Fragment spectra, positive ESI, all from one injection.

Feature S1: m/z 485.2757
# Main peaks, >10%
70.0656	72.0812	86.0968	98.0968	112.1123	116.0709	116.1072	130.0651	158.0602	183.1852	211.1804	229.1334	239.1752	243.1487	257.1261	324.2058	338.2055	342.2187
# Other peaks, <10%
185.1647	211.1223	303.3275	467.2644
Ion C26H37N4O5+, likely [M+H]+ of C26H36N4O5; structure open. It comes off at 3.6 min.
Annotated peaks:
  70.0656 C4H8N+
  72.0812 C4H10N+
  86.0968 C5H12N+
  98.0968 C6H12N+
  112.1123 C7H14N+
  116.0709 C5H10NO2+
  116.1072 C6H14NO+
  130.0651 C9H8N+
  158.0602 C10H8NO+
  183.1852 C11H23N2+
  185.1647 C10H21N2O+
  211.1223 C14H15N2+
  211.1804 C12H23N2O+
  229.1334 C14H17N2O+
  239.1752 C13H23N2O2+
  243.1487 C15H19N2O+
  257.1261 C12H19NO5+•
  324.2058 C17H28N2O4+•
  342.2187 C20H28N3O2+ loss of C6H9NO3
  467.2644 C26H35N4O4+ loss of H2O

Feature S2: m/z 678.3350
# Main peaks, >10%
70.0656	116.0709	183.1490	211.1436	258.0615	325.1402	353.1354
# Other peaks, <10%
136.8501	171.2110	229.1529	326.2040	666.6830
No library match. No confident formula. Small ions: 116.0709 C5H10NO2+, 70.0656 C4H8N+. It comes off at 3.4 min.

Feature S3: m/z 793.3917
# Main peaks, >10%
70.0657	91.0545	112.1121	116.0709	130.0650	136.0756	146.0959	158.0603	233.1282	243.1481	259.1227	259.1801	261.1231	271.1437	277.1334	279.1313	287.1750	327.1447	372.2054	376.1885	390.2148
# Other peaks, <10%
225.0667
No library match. No confident formula. Small ions: 136.0756 C8H10NO+, 130.0650 C9H8N+, 116.0709 C5H10NO2+, 112.1121 C7H14N+, 91.0545 C7H7+, 70.0657 C4H8N+. It comes off at 4.1 min.

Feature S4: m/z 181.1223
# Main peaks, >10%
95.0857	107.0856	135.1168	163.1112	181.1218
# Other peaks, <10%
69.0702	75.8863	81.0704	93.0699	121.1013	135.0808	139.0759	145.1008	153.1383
Likely Dihydroactinidiolide, CC1(C)CCCC2(C)OC(=O)C=C12 (C11H16O2, [M+H]+). It comes off at 3.6 min.
Ranked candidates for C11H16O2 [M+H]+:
  0.82 Dihydroactinidiolide, CC1(C)CCCC2(C)OC(=O)C=C12
  0.18 not listed
Annotated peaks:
  69.0702 C5H9+ loss of C6H8O2
  81.0704 C6H9+ loss of C5H8O2
  93.0699 C7H9+ loss of C4H8O2
  95.0857 C7H11+ loss of C4H6O2
  107.0856 C8H11+ loss of C3H6O2
  121.1013 C9H13+ loss of C2H4O2
  135.0808 C9H11O+ loss of C2H6O
  135.1168 C10H15+ loss of CH2O2
  139.0759 C8H11O2+ loss of C3H6
  145.1008 C11H13+ loss of 2 H2O
  163.1112 C11H15O+ loss of H2O
  181.1218 precursor

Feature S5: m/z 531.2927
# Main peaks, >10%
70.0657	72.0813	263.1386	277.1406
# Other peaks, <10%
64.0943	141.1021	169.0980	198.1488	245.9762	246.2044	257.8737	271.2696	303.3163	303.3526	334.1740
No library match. No confident formula. Small ions: 141.1021 C7H13N2O+, 72.0813 C4H10N+, 70.0657 C4H8N+. It comes off at 4.1 min.

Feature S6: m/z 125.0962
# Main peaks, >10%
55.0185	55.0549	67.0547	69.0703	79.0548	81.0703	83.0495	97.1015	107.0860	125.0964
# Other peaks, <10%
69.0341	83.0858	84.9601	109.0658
Ion C8H13O+, likely [M+H]+ of C8H12O; structure open. It comes off at 3.5 min.
Annotated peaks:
  55.0185 C3H3O+ loss of C5H10
  55.0549 C4H7+ loss of C4H6O
  67.0547 C5H7+ loss of C3H6O
  69.0341 C4H5O+ loss of C4H8
  69.0703 C5H9+ loss of C3H4O
  79.0548 C6H7+ loss of C2H6O
  81.0703 C6H9+ loss of C2H4O
  83.0495 C5H7O+ loss of C3H6
  83.0858 C6H11+ loss of C2H2O
  97.1015 C7H13+ loss of CO
  107.0860 C8H11+ loss of H2O
  125.0964 precursor

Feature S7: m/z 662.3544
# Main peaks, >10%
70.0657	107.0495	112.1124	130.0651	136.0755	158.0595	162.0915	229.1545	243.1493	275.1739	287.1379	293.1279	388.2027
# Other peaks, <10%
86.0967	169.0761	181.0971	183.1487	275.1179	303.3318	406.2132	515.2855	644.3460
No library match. No confident formula. Small ions: 136.0755 C8H10NO+, 130.0651 C9H8N+, 112.1124 C7H14N+, 107.0495 C7H7O+, 86.0967 C5H12N+, 70.0657 C4H8N+. It comes off at 4.1 min.

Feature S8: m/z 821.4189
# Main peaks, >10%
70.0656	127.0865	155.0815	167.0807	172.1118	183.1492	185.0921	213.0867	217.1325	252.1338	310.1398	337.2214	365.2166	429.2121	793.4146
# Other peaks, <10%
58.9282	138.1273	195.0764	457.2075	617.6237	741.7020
Ion C41H57N8O10+, likely [M+H]+ of C41H56N8O10; structure open. It comes off at 3.5 min.
Annotated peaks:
  70.0656 C4H8N+
  127.0865 C6H11N2O+
  138.1273 C9H16N+
  155.0815 C7H11N2O2+
  167.0807 C6H9N5O+•
  172.1118 C12H14N+
  183.1492 C10H19N2O+
  185.0921 C8H13N2O3+
  195.0764 C9H11N2O3+
  213.0867 C9H13N2O4+
  217.1325 C11H15N5+•
  252.1338 C12H18N3O3+
  310.1398 C14H20N3O5+
  365.2166 C17H33O8+
  429.2121 C21H33O9+

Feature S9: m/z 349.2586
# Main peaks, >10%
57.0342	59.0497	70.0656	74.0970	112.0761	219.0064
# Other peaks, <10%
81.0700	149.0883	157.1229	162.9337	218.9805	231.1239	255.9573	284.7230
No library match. No confident formula. Small ions: 157.1229 C9H17O2+, 112.0761 C6H10NO+, 81.0700 C6H9+, 74.0970 C4H12N+, 70.0656 C4H8N+. It comes off at 3.9 min.

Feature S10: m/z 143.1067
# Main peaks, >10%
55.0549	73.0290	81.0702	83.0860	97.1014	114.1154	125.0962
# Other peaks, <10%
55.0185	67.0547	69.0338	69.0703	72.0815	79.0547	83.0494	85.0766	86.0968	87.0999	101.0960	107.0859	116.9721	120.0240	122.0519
Ion C8H15O2+, likely [M+H]+ of C8H14O2; structure open. It comes off at 3.5 min.
Annotated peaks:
  55.0185 C3H3O+ loss of C5H12O
  55.0549 C4H7+ loss of C4H8O2
  67.0547 C5H7+ loss of C3H8O2
  69.0338 C4H5O+ loss of C4H10O
  69.0703 C5H9+ loss of C3H6O2
  73.0290 C3H5O2+ loss of C5H10
  79.0547 C6H7+ loss of C2H8O2
  81.0702 C6H9+ loss of C2H6O2
  83.0494 C5H7O+ loss of C3H8O
  83.0860 C6H11+ loss of C2H4O2
  97.1014 C7H13+ loss of CH2O2
  101.0960 C6H13O+ loss of C2H2O
  107.0859 C8H11+ loss of 2 H2O
  125.0962 C8H13O+ loss of H2O

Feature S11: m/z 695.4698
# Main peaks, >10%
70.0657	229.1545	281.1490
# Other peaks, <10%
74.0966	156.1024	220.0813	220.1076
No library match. No confident formula. Small ions: 156.1024 C8H14NO2+, 70.0657 C4H8N+. It comes off at 4.2 min.

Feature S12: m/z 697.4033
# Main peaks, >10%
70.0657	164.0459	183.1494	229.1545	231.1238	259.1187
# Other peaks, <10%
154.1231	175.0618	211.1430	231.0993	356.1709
Best ion formula, uncertain: C35H53N8O7+. It comes off at 4.0 min.
Annotated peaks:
  70.0657 C4H8N+
  164.0459 C7H6N3O2+
  175.0618 C8H7N4O+
  183.1494 C10H19N2O+
  229.1545 C11H21N2O3+
  231.0993 C10H11N6O+
  356.1709 C17H26NO7+

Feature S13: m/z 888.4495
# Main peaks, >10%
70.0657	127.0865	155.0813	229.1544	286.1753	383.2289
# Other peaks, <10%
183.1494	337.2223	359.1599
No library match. No confident formula. Small ions: 155.0813 C7H11N2O2+, 127.0865 C6H11N2O+, 70.0657 C4H8N+. It comes off at 4.1 min.

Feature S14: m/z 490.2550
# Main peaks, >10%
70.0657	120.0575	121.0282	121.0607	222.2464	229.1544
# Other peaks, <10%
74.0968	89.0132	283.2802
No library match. No confident formula. Small ions: 121.0282 C7H5O2+, 74.0968 C4H12N+, 70.0657 C4H8N+. It comes off at 3.9 min.

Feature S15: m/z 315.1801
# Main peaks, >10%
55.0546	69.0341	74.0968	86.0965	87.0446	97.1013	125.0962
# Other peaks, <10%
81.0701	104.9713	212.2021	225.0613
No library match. No confident formula. Small ions: 125.0962 C8H13O+, 97.1013 C7H13+, 87.0446 C4H7O2+, 86.0965 C5H12N+, 81.0701 C6H9+, 74.0968 C4H12N+, 55.0546 C4H7+. It comes off at 4.2 min.

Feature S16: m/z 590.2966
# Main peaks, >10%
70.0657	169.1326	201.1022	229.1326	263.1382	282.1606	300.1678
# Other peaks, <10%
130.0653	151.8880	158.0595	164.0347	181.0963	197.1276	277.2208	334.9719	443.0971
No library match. No confident formula. Small ions: 130.0653 C9H8N+, 70.0657 C4H8N+. It comes off at 3.7 min.

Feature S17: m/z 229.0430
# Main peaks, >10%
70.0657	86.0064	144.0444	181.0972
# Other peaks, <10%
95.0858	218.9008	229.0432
Likely Indothiazinone, O=C(c1nccs1)c1c[nH]c2ccccc12 (C12H8N2OS, [M+H]+). Likely class: Indoles and derivatives. It comes off at 4.0 min.
Ranked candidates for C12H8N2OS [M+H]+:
  0.76 Indothiazinone, O=C(c1nccs1)c1c[nH]c2ccccc12
  0.24 not listed
Annotated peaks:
  86.0064 C3H4NS+ loss of C9H5NO
  144.0444 C9H6NO+ loss of C3H3NS
  229.0432 precursor

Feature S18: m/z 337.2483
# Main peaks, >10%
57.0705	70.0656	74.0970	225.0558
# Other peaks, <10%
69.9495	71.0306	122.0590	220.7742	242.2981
Best ion formula, uncertain: C19H33N2O3+. It comes off at 3.9 min.
Annotated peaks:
  57.0705 C4H9+
  70.0656 C4H8N+
  74.0970 C4H12N+

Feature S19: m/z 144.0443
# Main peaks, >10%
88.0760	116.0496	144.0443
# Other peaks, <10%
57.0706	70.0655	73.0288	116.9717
Composition C9H6NO+; not identified further. It comes off at 3.7 min.

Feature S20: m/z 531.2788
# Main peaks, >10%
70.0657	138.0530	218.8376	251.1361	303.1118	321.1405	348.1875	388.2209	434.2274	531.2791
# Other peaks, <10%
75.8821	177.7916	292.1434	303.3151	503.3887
Ion C25H40N4NaO7+, likely [M+Na]+ of C25H40N4O7; structure open. It comes off at 3.6 min.
Annotated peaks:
  70.0657 C4H8N+
  138.0530 C5H9NNaO2+
  292.1434 C18H21NaO2+•
  321.1405 C11H21N4O7+
  388.2209 C19H31N3NaO4+ loss of C6H9NO3
  434.2274 C20H33N3NaO6+ loss of C5H7NO
  531.2791 precursor

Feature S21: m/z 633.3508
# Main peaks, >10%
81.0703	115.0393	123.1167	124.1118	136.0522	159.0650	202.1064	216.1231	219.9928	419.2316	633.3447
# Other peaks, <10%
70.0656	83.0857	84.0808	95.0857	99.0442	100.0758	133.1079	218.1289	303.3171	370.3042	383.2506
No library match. No confident formula. Small ions: 124.1118 C8H14N+, 123.1167 C9H15+, 115.0393 C5H7O3+, 100.0758 C5H10NO+, 99.0442 C5H7O2+, 95.0857 C7H11+, 84.0808 C5H10N+, 83.0857 C6H11+, 81.0703 C6H9+, 70.0656 C4H8N+. It comes off at 4.1 min.

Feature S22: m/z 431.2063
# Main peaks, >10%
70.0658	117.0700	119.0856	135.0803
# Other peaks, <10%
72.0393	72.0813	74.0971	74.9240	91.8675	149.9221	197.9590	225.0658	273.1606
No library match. No confident formula. Small ions: 135.0803 C9H11O+, 119.0856 C9H11+, 117.0700 C9H9+, 72.0813 C4H10N+. It comes off at 3.9 min.

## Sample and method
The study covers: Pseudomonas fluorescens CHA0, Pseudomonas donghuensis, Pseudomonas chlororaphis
Instrument: Q Exactive HF
Preparation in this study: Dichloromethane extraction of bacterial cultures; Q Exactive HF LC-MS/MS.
Study design: Three plant-growth-promoting Pseudomonas strains and their Tn5 mutants were extracted with dichloromethane and profiled by LC-MS/MS. The design compares mutants with wild types to identify metabolites controlled by the GacS/GacA two-component system.
Extract: dichloromethane
Dataset: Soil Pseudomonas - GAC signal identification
